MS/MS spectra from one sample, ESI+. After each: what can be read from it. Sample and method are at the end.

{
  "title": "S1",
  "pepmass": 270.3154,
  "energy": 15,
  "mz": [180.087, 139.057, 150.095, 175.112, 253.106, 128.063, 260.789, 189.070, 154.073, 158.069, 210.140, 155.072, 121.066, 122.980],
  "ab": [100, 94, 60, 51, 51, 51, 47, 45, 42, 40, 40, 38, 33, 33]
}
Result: Best ion formula, uncertain: C18H40N+. Much of the strong signal is not assigned to this ion. RT 7.9 min.

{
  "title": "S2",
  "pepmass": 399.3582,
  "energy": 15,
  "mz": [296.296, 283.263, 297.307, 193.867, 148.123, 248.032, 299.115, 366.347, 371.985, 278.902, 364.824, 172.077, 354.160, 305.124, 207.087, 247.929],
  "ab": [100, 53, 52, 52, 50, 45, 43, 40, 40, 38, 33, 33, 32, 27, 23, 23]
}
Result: Best ion formula, uncertain: C23H47N2O3+. Much of the strong signal is not assigned to this ion. RT 8.6 min.

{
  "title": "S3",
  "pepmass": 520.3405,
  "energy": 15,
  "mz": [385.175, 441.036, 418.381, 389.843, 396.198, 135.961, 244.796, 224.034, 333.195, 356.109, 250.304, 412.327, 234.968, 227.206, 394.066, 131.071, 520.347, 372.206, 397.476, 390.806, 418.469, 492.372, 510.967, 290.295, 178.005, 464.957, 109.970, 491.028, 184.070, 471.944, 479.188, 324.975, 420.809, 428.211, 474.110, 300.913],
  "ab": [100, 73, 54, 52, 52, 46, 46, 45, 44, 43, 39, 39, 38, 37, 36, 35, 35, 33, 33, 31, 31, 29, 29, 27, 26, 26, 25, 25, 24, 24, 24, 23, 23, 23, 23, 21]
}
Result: Best ion formula, uncertain: C26H51NO7P+. Much of the strong signal is not assigned to this ion. RT 8.4 min.

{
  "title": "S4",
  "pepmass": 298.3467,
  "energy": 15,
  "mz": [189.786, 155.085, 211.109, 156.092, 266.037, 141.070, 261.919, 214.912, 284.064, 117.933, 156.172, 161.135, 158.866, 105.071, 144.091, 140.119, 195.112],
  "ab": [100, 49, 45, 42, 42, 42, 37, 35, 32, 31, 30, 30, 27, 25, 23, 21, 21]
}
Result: Best ion formula, uncertain: C20H44N+. A better scan would help confirm this. Much of the strong signal is not assigned to this ion. RT 8.2 min.

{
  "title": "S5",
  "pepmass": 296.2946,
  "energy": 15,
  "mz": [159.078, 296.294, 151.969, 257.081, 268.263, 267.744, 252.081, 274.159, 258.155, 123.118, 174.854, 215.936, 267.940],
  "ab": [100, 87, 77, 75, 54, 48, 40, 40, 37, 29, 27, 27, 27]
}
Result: Best ion formula, uncertain: C19H38NO+. Possibly formed in the source. Much of the strong signal is not assigned to this ion. RT 8.5 min.

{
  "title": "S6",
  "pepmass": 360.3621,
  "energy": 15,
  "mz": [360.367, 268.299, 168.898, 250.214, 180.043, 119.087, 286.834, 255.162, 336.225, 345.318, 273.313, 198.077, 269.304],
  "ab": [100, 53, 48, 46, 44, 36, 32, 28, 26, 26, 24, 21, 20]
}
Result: [M]+ of C25H46N; a weak lead is Cetalkonium, CCCCCCCCCCCCCCCC[N+](C)(C)Cc1ccccc1 or something close to it. RT 8.6 min.

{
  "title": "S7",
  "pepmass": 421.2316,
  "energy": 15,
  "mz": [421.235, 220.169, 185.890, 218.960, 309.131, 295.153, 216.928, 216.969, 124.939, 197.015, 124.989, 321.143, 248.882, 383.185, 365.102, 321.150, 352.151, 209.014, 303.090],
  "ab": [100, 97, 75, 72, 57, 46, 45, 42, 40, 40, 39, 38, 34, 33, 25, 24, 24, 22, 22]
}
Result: The ion is C18H39NaO7P+. A better scan would help confirm this. Much of the strong signal is not assigned to this ion. RT 8.8 min.

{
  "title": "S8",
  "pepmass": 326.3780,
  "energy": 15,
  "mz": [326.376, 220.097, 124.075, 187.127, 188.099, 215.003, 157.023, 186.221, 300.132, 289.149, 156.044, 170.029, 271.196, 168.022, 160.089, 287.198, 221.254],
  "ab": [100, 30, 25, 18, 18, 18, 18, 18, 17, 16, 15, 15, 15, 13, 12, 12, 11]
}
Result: Best ion formula, uncertain: C22H48N+. A better scan would help confirm this. Much of the strong signal is not assigned to this ion. RT 8.5 min.

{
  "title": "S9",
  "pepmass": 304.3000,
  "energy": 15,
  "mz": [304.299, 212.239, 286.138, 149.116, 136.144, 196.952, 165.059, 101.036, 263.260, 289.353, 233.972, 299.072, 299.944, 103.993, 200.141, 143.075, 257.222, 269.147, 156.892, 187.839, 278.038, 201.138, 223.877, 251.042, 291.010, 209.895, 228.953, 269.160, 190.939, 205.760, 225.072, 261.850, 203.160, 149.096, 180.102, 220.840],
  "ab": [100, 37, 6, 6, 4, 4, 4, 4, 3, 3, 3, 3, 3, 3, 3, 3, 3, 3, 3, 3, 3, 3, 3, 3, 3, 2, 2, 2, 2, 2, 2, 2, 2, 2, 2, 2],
  "annotation": ["precursor", "C14H30N+", "", "", "", "", "", "", "", "", "", "", "", "", "", "", "", "", "", "", "", "", "", "", "", "", "", "", "", "", "", "", "", "", "", ""]
}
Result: [M]+ of C21H38N; a weak lead is Benzododecinium, CCCCCCCCCCCC[N+](C)(C)Cc1ccccc1 or something close to it. (p = 0.69). RT 7.9 min.
Chance of each structure for C21H38N [M]+: Benzododecinium, CCCCCCCCCCCC[N+](C)(C)Cc1ccccc1: 47%; something else: 53%

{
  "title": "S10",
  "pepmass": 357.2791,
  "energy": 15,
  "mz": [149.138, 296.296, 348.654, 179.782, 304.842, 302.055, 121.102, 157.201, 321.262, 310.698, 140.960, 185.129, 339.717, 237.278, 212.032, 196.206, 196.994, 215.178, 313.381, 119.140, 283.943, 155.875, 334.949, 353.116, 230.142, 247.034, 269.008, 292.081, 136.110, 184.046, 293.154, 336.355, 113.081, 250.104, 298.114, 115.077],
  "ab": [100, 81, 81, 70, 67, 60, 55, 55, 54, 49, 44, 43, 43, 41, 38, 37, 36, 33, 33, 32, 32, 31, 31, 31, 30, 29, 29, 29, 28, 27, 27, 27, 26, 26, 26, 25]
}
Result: The ion is C24H37O2+. A better scan would help confirm this. Much of the strong signal is not assigned to this ion. RT 8.1 min.

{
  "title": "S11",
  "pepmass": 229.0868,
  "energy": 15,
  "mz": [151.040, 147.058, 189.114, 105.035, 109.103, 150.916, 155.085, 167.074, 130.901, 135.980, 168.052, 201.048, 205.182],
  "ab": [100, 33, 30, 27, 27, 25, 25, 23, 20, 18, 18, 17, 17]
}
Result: Best ion formula, uncertain: C14H13O3+. Much of the strong signal is not assigned to this ion. The spectrum may be mixed. RT 8.2 min.

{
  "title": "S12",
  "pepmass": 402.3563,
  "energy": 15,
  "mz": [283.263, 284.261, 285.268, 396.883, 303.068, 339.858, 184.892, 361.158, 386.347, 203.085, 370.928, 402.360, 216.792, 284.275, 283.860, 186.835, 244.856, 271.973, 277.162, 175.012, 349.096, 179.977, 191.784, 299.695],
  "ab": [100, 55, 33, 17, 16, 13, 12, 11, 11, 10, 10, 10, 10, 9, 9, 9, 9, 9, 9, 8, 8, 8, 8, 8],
  "annotation": ["C18H35O2+", "C17H34NO2+", "", "", "", "", "", "", "", "", "", "precursor", "", "", "", "", "", "", "", "", "", "", "", ""]
}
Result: Best ion formula, uncertain: C23H48NO4+. A better scan would help confirm this. (p = 0.87). RT 8.4 min.

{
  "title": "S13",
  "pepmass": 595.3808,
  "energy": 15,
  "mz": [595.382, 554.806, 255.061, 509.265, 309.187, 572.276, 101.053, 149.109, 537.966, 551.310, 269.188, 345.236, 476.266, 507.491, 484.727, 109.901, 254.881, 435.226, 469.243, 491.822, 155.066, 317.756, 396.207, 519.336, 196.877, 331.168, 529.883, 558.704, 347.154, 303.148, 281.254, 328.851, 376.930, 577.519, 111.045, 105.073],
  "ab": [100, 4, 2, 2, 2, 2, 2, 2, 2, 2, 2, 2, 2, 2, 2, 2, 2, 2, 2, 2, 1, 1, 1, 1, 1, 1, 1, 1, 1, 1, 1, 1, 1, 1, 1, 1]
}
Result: Best ion formula, uncertain: C31H56NaO9+. This ion alone may not settle the call. RT 9.1 min.

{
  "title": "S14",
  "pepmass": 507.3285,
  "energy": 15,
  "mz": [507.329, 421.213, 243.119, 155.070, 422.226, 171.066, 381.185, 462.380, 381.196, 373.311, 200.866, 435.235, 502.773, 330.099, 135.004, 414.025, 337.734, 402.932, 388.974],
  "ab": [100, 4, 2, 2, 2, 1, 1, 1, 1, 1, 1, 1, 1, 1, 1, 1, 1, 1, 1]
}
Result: Best ion formula, uncertain: C29H47O7+. A better scan would help confirm this. RT 9.1 min.

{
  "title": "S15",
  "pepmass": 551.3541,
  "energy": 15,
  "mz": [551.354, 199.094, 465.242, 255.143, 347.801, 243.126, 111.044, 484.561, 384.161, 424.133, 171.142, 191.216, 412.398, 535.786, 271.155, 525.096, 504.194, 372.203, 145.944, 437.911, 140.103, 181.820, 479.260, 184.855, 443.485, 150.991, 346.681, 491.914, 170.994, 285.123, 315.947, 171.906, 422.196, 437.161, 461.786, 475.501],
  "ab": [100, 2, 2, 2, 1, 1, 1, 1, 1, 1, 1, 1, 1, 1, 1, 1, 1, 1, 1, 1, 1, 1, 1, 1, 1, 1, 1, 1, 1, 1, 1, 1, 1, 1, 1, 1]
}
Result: The ion is C29H52NaO8+. A better scan would help confirm this. RT 9.1 min.

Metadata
MS platform: Waters SYNAPT G2-S
